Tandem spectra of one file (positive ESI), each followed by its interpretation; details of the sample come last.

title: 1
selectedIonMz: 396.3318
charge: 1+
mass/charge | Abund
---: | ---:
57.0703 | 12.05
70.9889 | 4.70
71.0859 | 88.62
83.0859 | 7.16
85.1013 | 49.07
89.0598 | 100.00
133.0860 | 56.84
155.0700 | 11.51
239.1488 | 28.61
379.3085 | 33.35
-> Tentatively 2-[2-[2-[2-(2-decoxyethoxy)ethoxy]ethoxy]ethoxy]ethanol, CCCCCCCCCCOCCOCCOCCOCCOCCO or a related isomer (C20H42O6, [M+NH4]+). Class: Organooxygen compounds. Estimated probability 0.51. tR 355 s.
Structure candidates for C20H42O6 [M+NH4]+, most likely first: 2-[2-[2-[2-(2-decoxyethoxy)ethoxy]ethoxy]ethoxy]ethanol, CCCCCCCCCCOCCOCCOCCOCCOCCO 0.51; CCCCC(C)CCCCOCCOCCOCCOCCOCCO 0.06; CCCCCCC(C)CCOCCOCCOCCOCCOCCO 0.05; CC(C)CCCCCCCOCCOCCOCCOCCOCCO 0.04; CCCCCC(C)CCCOCCOCCOCCOCCOCCO 0.04; other 0.30
Peak formulas, by exact mass: 57.0703: C4H9+; 71.0859: C5H11+; 83.0859: C6H11+; 85.1013: C6H13+; 89.0598: C4H9O2+; 133.0860: C6H13O3+; 155.0700: C8H11O3+; 239.1488: C10H23O6+

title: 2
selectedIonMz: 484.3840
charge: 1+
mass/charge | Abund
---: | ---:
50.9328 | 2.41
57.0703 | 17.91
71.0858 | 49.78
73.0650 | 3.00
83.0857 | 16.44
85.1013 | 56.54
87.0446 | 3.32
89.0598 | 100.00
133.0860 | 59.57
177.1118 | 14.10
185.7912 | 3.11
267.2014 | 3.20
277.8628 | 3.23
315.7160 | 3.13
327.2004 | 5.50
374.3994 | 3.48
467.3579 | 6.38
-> Tentatively CCCCCCCCCCOCCOCCOCCOCCOCCOCCOCCO or a related isomer (C24H50O8, [M+NH4]+). Estimated probability 0.66. tR 356 s.
Structure candidates for C24H50O8 [M+NH4]+, most likely first: CCCCCCCCCCOCCOCCOCCOCCOCCOCCOCCO 0.66; other 0.34
Peak formulas, by exact mass: 57.0703: C4H9+; 71.0858: C5H11+; 83.0857: C6H11+; 85.1013: C6H13+; 89.0598: C4H9O2+; 133.0860: C6H13O3+; 177.1118: C8H17O4+; 327.2004: C14H31O8+; 467.3579: C24H51O8+ loss of NH3

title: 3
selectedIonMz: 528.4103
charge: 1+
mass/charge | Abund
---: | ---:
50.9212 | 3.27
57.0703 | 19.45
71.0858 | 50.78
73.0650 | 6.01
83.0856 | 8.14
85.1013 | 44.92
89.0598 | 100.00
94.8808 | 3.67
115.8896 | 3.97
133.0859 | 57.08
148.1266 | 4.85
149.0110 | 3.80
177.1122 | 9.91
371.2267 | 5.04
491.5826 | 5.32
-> [M+NH4]+ of C26H54O9; probably CCCCCCCCCCOCCOCCOCCOCCOCCOCCOCCOCCO or a near isomer. Estimated probability 0.70. tR 356 s.
Structure candidates for C26H54O9 [M+NH4]+, most likely first: CCCCCCCCCCOCCOCCOCCOCCOCCOCCOCCOCCO 0.70; other 0.30
Peak formulas, by exact mass: 57.0703: C4H9+; 71.0858: C5H11+; 73.0650: C4H9O+; 83.0856: C6H11+; 85.1013: C6H13+; 89.0598: C4H9O2+; 133.0859: C6H13O3+; 177.1122: C8H17O4+; 371.2267: C16H35O9+

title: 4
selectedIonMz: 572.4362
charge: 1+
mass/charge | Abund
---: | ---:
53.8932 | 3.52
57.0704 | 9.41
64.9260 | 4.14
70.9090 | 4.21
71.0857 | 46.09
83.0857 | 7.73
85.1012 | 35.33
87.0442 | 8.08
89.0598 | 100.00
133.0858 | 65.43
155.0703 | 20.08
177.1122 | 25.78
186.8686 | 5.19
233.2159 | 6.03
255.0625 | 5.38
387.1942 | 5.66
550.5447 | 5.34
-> Tentatively CCCCCCCCCCOCCOCCOCCOCCOCCOCCOCCOCCOCCO or a related isomer (C28H58O10, [M+NH4]+). Estimated probability 0.51. tR 356 s.
Structure candidates for C28H58O10 [M+NH4]+, most likely first: CCCCCCCCCCOCCOCCOCCOCCOCCOCCOCCOCCOCCO 0.51; CC(C)CCCCCCCOCCOCCOCCOCCOCCOCCOCCOCCOCCO 0.04; other 0.45
Peak formulas, by exact mass: 57.0704: C4H9+; 71.0857: C5H11+; 83.0857: C6H11+; 85.1012: C6H13+; 87.0442: C4H7O2+; 89.0598: C4H9O2+; 133.0858: C6H13O3+; 155.0703: C8H11O3+; 177.1122: C8H17O4+

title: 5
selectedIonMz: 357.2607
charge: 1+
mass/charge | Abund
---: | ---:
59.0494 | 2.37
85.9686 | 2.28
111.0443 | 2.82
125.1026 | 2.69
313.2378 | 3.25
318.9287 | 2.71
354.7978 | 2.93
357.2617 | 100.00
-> Composition C18H38NaO5+; not identified further. Another ion of the same compound would help confirm this. tR 358 s.

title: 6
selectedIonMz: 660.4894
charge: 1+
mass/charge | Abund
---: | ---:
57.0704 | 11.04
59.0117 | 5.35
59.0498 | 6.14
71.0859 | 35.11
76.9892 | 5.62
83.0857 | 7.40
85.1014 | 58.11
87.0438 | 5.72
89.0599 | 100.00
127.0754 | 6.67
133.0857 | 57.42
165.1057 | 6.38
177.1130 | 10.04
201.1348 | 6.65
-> Tentatively CCCCCCCCCCOCCOCCOCCOCCOCCOCCOCCOCCOCCOCCOCCO or a related isomer (C32H66O12, [M+NH4]+). Estimated probability 0.59. tR 358 s.
Structure candidates for C32H66O12 [M+NH4]+, most likely first: CCCCCCCCCCOCCOCCOCCOCCOCCOCCOCCOCCOCCOCCOCCO 0.59; other 0.41
Peak formulas, by exact mass: 57.0704: C4H9+; 59.0498: C3H7O+; 71.0859: C5H11+; 83.0857: C6H11+; 85.1014: C6H13+; 87.0438: C4H7O2+; 89.0599: C4H9O2+; 127.0754: C7H11O2+; 133.0857: C6H13O3+; 177.1130: C8H17O4+

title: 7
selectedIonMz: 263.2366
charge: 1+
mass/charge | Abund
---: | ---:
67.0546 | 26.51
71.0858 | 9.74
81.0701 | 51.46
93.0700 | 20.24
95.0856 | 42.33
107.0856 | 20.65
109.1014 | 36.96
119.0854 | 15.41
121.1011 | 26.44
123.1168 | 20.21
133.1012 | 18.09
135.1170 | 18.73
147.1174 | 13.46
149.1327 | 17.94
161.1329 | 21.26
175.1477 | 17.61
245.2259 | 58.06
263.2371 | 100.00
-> Composition C18H31O+; not identified further. Estimated probability 1.00. tR 358 s.
Peak formulas, by exact mass: 67.0546: C5H7+; 71.0858: C5H11+; 81.0701: C6H9+; 93.0700: C7H9+; 95.0856: C7H11+; 107.0856: C8H11+; 109.1014: C8H13+; 119.0854: C9H11+; 121.1011: C9H13+; 123.1168: C9H15+; 133.1012: C10H13+; 135.1170: C10H15+; 147.1174: C11H15+; 149.1327: C11H17+; 161.1329: C12H17+; 175.1477: C13H19+ loss of C5H12O; 245.2259: C18H29+ loss of H2O; 263.2371: C18H31O+ precursor

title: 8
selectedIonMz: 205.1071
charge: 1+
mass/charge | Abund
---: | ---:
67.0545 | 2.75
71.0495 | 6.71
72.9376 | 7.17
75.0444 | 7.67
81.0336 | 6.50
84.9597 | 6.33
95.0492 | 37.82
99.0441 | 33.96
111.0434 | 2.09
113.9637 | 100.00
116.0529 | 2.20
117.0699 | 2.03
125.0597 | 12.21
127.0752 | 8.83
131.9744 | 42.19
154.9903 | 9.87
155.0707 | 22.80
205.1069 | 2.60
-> Composition C9H17O5+; not identified further. This scan alone may not settle the call. Much of the strong signal is not assigned to this ion. tR 359 s.

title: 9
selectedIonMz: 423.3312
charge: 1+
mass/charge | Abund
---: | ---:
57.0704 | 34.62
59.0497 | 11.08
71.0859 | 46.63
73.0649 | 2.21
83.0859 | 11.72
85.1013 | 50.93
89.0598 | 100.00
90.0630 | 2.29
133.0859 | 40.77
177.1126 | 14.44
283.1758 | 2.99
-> Tentatively CCCCCCCCCCOCCOCCOCCOCCOCCOCCO or a related isomer (C22H46O7, [M+H]+). Estimated probability 0.60. tR 359 s.
Structure candidates for C22H46O7 [M+H]+, most likely first: CCCCCCCCCCOCCOCCOCCOCCOCCOCCO 0.60; other 0.40
Peak formulas, by exact mass: 57.0704: C4H9+; 59.0497: C3H7O+; 71.0859: C5H11+; 83.0859: C6H11+; 85.1013: C6H13+; 89.0598: C4H9O2+; 133.0859: C6H13O3+; 177.1126: C8H17O4+

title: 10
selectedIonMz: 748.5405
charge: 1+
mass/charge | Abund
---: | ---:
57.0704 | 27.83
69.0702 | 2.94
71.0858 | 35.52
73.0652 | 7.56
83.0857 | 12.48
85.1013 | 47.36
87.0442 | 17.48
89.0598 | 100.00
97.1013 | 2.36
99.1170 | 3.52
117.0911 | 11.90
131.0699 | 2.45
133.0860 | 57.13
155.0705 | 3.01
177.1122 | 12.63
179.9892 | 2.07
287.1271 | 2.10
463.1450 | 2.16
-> Tentatively CCCCCCCCCCOCCOCCOCCOCCOCCOCCOCCOCCOCCOCCOCCOCCOCCO or a related isomer (C36H74O14, [M+NH4]+). Class: Organooxygen compounds. Estimated probability 0.61. tR 361 s.
Structure candidates for C36H74O14 [M+NH4]+, most likely first: CCCCCCCCCCOCCOCCOCCOCCOCCOCCOCCOCCOCCOCCOCCOCCOCCO 0.61; other 0.39
Peak formulas, by exact mass: 57.0704: C4H9+; 71.0858: C5H11+; 73.0652: C4H9O+; 83.0857: C6H11+; 85.1013: C6H13+; 87.0442: C4H7O2+; 89.0598: C4H9O2+; 117.0911: C6H13O2+; 133.0860: C6H13O3+; 177.1122: C8H17O4+

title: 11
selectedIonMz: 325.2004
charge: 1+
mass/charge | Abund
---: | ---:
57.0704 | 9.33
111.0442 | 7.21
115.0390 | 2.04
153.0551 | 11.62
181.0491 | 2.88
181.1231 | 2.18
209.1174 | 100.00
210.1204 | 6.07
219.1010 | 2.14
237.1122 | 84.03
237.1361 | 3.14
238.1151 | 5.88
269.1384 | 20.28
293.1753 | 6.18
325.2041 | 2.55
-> C18H29O5+; most likely C18H28O5 as [M+H]+. No structure assigned. Estimated probability 0.83. tR 362 s.
Peak formulas, by exact mass: 57.0704: C4H9+; 111.0442: C6H7O2+; 153.0551: C8H9O3+; 209.1174: C12H17O3+; 237.1122: C13H17O4+ loss of C5H12O; 269.1384: C14H21O5+ loss of C4H8; 293.1753: C17H25O4+ loss of CH4O; 325.2041: C18H29O5+ precursor

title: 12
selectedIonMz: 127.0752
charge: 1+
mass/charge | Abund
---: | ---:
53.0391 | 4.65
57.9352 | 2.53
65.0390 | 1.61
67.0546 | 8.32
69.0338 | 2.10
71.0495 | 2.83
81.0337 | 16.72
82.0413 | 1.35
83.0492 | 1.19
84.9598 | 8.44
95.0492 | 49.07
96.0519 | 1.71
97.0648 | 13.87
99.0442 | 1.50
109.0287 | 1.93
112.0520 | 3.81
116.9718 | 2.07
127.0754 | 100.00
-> C7H11O2+; most likely C7H10O2 as [M+H]+. No structure assigned. Estimated probability 0.75. tR 362 s.
Peak formulas, by exact mass: 53.0391: C4H5+ loss of C3H6O2; 67.0546: C5H7+ loss of C2H4O2; 69.0338: C4H5O+ loss of C3H6O; 71.0495: C4H7O+ loss of C3H4O; 81.0337: C5H5O+ loss of C2H6O; 95.0492: C6H7O+ loss of CH4O; 97.0648: C6H9O+ loss of CH2O; 127.0754: C7H11O2+ precursor

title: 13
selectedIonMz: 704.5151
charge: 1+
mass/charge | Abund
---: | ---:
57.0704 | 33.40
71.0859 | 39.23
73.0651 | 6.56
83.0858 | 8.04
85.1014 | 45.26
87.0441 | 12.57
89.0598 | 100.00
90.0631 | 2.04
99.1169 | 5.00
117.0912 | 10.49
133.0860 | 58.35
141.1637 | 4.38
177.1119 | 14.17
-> Tentatively CCCCCCCCCCOCCOCCOCCOCCOCCOCCOCCOCCOCCOCCOCCOCCO or a related isomer (C34H70O13, [M+NH4]+). Estimated probability 0.58. tR 362 s.
Structure candidates for C34H70O13 [M+NH4]+, most likely first: CCCCCCCCCCOCCOCCOCCOCCOCCOCCOCCOCCOCCOCCOCCOCCO 0.58; other 0.42
Peak formulas, by exact mass: 57.0704: C4H9+; 71.0859: C5H11+; 73.0651: C4H9O+; 83.0858: C6H11+; 85.1014: C6H13+; 87.0441: C4H7O2+; 89.0598: C4H9O2+; 99.1169: C7H15+; 117.0912: C6H13O2+; 133.0860: C6H13O3+; 141.1637: C10H21+; 177.1119: C8H17O4+

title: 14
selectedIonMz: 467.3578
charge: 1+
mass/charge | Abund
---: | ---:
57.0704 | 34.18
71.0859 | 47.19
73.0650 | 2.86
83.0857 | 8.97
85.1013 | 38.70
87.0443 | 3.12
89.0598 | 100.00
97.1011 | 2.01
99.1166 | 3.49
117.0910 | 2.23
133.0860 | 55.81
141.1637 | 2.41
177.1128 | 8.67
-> Tentatively CCCCCCCCCCOCCOCCOCCOCCOCCOCCOCCO or a related isomer (C24H50O8, [M+H]+). Estimated probability 0.56. tR 362 s.
Structure candidates for C24H50O8 [M+H]+, most likely first: CCCCCCCCCCOCCOCCOCCOCCOCCOCCOCCO 0.56; other 0.44
Peak formulas, by exact mass: 57.0704: C4H9+; 71.0859: C5H11+; 83.0857: C6H11+; 85.1013: C6H13+; 89.0598: C4H9O2+; 133.0860: C6H13O3+; 177.1128: C8H17O4+

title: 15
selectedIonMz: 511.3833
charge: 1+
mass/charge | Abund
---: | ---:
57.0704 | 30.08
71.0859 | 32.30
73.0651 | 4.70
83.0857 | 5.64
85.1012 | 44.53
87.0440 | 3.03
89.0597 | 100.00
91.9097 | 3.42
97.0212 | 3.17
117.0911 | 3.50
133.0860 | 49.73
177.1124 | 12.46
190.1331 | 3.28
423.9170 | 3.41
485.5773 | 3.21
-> Tentatively CCCCCCCCCCOCCOCCOCCOCCOCCOCCOCCOCCO or a related isomer (C26H54O9, [M+H]+). Estimated probability 0.62. tR 363 s.
Structure candidates for C26H54O9 [M+H]+, most likely first: CCCCCCCCCCOCCOCCOCCOCCOCCOCCOCCOCCO 0.62; other 0.38
Peak formulas, by exact mass: 57.0704: C4H9+; 71.0859: C5H11+; 73.0651: C4H9O+; 83.0857: C6H11+; 85.1012: C6H13+; 89.0597: C4H9O2+; 133.0860: C6H13O3+; 177.1124: C8H17O4+

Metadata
Sample origin: Homo sapiens
Mass spectrometer: Q Exactive
Study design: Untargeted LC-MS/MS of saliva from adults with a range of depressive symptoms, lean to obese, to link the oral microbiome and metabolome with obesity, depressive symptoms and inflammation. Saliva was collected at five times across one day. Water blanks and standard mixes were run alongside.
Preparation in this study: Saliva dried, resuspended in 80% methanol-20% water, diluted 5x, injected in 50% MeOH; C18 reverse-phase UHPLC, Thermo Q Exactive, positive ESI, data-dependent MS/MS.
Run details: extract: 80% methanol; time: 10:00 h; material: saliva
Study: SEED - Saliva Dataset
MassIVE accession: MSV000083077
